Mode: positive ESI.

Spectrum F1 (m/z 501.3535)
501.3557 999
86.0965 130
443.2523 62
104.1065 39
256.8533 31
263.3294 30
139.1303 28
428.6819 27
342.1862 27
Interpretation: By mass alone: 104.1065 C5H14NO+, 86.0965 C5H12N+. No formula scored well. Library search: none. Eluted at 390 s.

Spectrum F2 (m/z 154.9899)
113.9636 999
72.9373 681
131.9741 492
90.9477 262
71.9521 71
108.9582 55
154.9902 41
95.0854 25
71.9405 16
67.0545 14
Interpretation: Reads as inorganic or metal-containing ion. Eluted at 389 s.

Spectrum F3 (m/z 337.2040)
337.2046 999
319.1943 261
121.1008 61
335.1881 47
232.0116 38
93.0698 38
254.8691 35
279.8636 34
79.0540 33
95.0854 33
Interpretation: Neutral losses: H2O to 319.1943. By mass alone: 121.1008 C9H13+, 95.0854 C7H11+, 93.0698 C7H9+, 79.0540 C6H7+. Ranked ion formulas (unconfirmed): C19H30ClN2O+ (73% of fragment height). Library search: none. Eluted at 388 s.

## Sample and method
Organism or sample type: Homo sapiens
Mass spectrometer: Q Exactive
Preparation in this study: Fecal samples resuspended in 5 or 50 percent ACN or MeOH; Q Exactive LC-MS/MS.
Run details: material: feces; extract: 5% acetonitrile
Data set: Fecal characterization test dataset
Keywords: feces
